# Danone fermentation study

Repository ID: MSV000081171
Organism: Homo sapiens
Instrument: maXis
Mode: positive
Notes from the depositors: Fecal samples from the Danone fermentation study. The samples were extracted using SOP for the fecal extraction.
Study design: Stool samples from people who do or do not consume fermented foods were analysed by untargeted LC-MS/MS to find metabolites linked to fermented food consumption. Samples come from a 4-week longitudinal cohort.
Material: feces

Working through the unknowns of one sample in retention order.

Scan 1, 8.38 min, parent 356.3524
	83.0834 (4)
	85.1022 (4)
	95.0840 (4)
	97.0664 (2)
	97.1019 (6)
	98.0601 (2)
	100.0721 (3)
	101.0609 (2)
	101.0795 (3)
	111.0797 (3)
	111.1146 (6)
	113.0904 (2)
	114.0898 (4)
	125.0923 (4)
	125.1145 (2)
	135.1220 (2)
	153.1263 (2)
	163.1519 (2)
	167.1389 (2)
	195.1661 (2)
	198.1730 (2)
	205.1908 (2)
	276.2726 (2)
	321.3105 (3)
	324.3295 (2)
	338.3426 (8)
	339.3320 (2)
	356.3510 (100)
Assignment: Ion formula C22H46NO2+; adduct and structure open.

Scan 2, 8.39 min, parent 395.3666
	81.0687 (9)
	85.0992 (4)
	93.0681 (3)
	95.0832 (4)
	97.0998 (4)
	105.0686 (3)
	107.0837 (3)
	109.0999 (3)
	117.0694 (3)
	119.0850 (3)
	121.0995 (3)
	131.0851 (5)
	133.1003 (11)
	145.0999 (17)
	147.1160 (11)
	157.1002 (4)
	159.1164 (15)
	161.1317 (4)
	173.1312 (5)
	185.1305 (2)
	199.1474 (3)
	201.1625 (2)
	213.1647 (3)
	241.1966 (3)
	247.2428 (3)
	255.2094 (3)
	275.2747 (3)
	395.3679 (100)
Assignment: Ion formula C29H47+; adduct and structure open. A better scan would help confirm this.
Candidates, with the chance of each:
- Ikshusterol, CCC(CCC(C)C1CCC2C3C(O)C=C4CC(O)CCC4(C)C3CCC12C)C(C)C as [M+H-2H2O]+ (0.11)
- CC=C(CCC(C)C1CCC2C3CC=C4C=CCCC4(C)C3CCC12C)C(C)C as [M+H]+ (0.10)
- CCC(C=CC(C)C1CCC2C3CC=C4C=CCCC4(C)C3CCC12C)C(C)C as [M+H]+ (0.06)
- Stigmast-4-ene-3,6-diol, CCC(CCC(C)C1CCC2C3CC(O)C4=CC(O)CCC4(C)C3CCC12C)C(C)C as [M+H-2H2O]+ (0.04)
- something else (0.69)
Peak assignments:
- 117.0694 C9H9+
- 119.0850 C9H11+
- 131.0851 C10H11+
- 133.1003 C10H13+
- 147.1160 C11H15+
- 157.1002 C12H13+
- 159.1164 C12H15+
- 161.1317 C12H17+
- 173.1312 C13H17+
- 199.1474 C15H19+
- 201.1625 C15H21+
- 213.1647 C16H21+
- 247.2428 C18H31+
- 255.2094 C19H27+
- 395.3679 C29H47+ precursor

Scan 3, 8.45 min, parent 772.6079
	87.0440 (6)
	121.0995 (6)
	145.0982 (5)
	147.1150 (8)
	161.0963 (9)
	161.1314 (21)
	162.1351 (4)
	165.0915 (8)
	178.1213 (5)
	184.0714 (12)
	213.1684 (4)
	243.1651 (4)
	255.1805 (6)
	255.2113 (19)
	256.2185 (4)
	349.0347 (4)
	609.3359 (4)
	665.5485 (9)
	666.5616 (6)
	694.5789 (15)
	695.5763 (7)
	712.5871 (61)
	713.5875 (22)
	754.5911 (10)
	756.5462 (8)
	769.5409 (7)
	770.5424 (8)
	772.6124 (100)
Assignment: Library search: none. No formula scored well. Losses from the precursor: C2H4O2 to 712.5871. Low-mass fragments fit 165.0915 C10H13O2+, 161.1314 C12H17+, 87.0440 C4H7O2+.

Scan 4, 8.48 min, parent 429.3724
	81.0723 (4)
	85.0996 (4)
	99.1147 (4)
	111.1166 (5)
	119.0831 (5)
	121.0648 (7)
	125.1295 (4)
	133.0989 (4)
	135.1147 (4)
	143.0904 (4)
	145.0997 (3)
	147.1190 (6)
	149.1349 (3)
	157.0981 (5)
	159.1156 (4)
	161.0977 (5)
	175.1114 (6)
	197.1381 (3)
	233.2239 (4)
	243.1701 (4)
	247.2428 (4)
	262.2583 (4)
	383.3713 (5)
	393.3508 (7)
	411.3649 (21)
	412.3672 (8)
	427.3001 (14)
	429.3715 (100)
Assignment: Best ion formula, uncertain: C29H49O2+.

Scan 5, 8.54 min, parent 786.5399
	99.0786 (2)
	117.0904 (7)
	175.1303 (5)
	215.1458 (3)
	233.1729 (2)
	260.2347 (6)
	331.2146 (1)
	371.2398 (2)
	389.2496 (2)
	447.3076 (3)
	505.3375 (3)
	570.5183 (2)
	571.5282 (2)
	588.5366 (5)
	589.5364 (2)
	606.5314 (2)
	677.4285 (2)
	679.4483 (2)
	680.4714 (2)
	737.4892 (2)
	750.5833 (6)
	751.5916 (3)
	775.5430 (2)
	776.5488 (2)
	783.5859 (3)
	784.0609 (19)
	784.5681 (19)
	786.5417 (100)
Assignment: Best ion formula, uncertain: C46H77NO7P+. A better scan would help confirm this.

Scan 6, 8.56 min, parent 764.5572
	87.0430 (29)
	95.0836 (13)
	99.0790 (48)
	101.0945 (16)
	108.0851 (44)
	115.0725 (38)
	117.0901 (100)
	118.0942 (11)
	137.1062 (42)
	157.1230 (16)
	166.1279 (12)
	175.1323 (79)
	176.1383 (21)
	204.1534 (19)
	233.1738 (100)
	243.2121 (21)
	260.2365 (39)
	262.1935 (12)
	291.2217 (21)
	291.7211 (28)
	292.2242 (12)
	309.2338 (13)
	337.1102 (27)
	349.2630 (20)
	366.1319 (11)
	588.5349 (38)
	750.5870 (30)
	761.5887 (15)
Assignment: Tentatively the lipid PC 36:4 (C44H80NO8P, [M+H-H2O]+). A better scan would help confirm this.
Peak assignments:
- 87.0430 C4H7O2+
- 117.0901 C6H13O2+
- 157.1230 C9H17O2+
- 175.1323 C9H19O3+
- 233.1738 C12H25O4+
- 260.2365 C18H30N+
- 588.5349 C38H70NO3+

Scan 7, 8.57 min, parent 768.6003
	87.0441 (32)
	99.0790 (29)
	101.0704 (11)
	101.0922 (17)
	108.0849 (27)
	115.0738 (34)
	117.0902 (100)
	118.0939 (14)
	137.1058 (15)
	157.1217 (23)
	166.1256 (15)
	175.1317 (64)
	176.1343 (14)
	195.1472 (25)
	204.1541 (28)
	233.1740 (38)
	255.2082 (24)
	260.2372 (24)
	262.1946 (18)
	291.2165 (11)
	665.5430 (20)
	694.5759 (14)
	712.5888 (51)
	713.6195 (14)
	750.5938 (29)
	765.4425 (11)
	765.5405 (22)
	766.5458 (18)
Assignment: Best ion formula, uncertain: C44H82NO9+. A better scan would help confirm this.

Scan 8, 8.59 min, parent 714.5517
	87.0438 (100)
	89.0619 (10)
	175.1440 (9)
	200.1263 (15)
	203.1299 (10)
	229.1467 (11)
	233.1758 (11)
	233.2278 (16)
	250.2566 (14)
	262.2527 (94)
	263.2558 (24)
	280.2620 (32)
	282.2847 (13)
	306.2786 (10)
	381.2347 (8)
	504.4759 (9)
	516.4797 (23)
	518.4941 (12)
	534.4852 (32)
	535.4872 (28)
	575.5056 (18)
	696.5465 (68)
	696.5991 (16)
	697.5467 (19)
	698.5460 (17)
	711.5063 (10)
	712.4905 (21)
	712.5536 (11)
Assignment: Likely the lipid HexCer 34:2;O3 (C40H75NO9, [M+H]+).
Peak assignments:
- 87.0438 C4H7O2+
- 203.1299 C13H17NO+•
- 229.1467 C15H19NO+•
- 233.1758 C15H23NO+•
- 262.2527 C18H32N+
- 280.2620 C18H34NO+
- 306.2786 C20H36NO+
- 504.4759 C33H62NO2+
- 516.4797 C34H62NO2+
- 518.4941 C34H64NO2+
- 534.4852 C34H64NO3+
- 535.4872 C38H63O+
- 575.5056 C37H67O4+
- 697.5467 C40H75NO8+•

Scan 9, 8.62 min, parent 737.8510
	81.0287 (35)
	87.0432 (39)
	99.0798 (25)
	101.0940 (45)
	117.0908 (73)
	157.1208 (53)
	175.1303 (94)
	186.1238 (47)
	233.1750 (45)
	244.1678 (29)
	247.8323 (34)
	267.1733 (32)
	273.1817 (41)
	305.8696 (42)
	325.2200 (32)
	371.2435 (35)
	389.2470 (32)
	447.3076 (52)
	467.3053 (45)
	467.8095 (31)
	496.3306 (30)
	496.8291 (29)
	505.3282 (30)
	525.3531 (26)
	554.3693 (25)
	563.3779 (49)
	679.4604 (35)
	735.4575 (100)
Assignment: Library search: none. No formula scored well. Low-mass fragments fit 87.0432 C4H7O2+.

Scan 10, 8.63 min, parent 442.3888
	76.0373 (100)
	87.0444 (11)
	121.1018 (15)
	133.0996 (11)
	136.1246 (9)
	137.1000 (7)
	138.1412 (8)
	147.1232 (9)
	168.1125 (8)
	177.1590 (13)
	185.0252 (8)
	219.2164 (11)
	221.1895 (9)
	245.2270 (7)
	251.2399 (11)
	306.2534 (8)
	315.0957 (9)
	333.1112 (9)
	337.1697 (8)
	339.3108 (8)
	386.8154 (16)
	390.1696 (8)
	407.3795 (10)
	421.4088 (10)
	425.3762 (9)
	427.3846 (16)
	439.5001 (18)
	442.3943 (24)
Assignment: Best ion formula, uncertain: C26H52NO4+. Some main peaks are unassigned, so the spectrum may be mixed.

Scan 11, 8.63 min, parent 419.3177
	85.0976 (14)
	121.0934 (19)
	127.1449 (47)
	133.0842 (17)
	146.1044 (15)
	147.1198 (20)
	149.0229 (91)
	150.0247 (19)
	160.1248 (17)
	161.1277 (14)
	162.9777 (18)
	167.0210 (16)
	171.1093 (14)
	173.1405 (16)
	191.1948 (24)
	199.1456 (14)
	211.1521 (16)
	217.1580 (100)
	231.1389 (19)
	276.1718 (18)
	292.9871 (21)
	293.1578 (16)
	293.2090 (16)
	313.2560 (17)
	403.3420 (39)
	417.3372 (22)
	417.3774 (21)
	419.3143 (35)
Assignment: Ion formula C26H43O4+; adduct and structure open. A better scan would help confirm this. Some main peaks are unassigned, so the spectrum may be mixed.

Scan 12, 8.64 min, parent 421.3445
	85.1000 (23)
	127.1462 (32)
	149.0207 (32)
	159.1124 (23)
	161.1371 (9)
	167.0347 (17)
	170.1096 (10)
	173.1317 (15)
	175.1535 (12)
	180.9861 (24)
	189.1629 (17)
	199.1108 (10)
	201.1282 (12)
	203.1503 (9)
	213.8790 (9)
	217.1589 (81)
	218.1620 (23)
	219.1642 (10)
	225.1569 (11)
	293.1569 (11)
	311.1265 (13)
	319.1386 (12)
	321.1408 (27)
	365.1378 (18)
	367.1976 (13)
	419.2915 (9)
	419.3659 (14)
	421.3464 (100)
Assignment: Best ion formula, uncertain: C30H45O+. A better scan would help confirm this. Some main peaks are unassigned, so the spectrum may be mixed.

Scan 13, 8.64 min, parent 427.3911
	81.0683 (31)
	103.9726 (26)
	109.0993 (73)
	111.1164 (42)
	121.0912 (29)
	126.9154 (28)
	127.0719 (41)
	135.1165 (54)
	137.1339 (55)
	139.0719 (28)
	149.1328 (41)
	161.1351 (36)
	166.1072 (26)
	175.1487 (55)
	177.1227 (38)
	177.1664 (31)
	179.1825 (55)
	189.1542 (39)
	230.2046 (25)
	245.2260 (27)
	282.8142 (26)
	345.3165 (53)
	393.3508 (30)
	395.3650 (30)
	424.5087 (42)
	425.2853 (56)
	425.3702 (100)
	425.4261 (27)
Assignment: Ion formula C30H51O+; adduct and structure open. A better scan would help confirm this. Some main peaks are unassigned, so the spectrum may be mixed.

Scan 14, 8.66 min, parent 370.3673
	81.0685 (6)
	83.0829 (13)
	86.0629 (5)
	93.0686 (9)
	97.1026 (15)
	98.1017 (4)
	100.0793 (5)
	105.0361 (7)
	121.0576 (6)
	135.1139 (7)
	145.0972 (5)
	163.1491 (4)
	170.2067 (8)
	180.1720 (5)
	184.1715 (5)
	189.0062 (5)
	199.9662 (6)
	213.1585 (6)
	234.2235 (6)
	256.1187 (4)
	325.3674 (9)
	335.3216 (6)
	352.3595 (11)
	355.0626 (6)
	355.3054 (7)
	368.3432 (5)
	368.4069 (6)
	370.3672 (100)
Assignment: Best ion formula, uncertain: C23H48NO2+.

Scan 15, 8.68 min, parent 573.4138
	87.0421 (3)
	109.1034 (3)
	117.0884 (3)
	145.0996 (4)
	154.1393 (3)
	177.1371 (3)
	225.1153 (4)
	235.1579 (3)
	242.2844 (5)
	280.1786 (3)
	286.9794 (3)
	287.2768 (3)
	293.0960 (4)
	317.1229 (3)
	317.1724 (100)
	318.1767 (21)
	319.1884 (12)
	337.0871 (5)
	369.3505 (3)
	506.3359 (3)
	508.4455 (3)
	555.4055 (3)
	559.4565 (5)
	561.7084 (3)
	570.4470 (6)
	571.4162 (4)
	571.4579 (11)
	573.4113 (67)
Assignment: Best ion formula, uncertain: C35H57O6+. A better scan would help confirm this.

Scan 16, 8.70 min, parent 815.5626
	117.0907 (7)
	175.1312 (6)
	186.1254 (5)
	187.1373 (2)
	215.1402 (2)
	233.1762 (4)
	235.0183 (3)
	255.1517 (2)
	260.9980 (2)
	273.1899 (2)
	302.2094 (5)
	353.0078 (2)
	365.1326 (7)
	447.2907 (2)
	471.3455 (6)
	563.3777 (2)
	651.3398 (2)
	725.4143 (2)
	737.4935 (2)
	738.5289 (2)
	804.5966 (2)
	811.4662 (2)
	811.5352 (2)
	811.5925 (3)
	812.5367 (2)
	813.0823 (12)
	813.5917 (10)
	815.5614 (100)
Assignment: Best ion formula, uncertain: C42H82NNaO10P+. What was isolated is the M+1 isotope of that ion.

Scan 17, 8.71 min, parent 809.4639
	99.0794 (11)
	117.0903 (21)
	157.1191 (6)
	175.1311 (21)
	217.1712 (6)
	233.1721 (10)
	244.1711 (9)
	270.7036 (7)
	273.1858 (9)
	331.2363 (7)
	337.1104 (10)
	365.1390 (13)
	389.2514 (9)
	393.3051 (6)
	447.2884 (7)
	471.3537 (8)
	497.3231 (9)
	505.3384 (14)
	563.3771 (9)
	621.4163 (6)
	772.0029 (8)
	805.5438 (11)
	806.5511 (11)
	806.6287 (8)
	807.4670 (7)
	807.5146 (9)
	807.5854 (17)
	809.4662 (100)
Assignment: Best ion formula, uncertain: C43H69O14+. A better scan would help confirm this.

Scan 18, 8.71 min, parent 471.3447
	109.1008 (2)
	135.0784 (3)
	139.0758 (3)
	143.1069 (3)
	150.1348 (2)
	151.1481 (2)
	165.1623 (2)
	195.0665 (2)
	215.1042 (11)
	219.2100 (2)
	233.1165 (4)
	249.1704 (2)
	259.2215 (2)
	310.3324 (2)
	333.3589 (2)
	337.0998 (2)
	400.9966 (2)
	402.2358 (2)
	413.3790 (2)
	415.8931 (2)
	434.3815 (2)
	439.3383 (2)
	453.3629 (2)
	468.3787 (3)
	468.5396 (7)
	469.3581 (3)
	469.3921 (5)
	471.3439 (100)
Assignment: Best ion formula, uncertain: C28H48NaO4+. A better scan would help confirm this.

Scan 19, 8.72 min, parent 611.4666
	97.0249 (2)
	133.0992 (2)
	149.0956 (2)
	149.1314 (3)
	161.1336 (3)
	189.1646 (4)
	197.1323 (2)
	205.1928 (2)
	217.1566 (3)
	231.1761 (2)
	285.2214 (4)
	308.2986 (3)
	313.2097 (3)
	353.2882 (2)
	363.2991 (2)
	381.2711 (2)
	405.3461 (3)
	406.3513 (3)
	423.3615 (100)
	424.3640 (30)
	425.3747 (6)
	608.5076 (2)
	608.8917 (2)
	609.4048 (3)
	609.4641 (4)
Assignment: Likely formula C39H62O5 ([M+H]+, ion C39H63O5+). A better scan would help confirm this.
Peak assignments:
- 189.1646 C14H21+
- 423.3615 C30H47O+
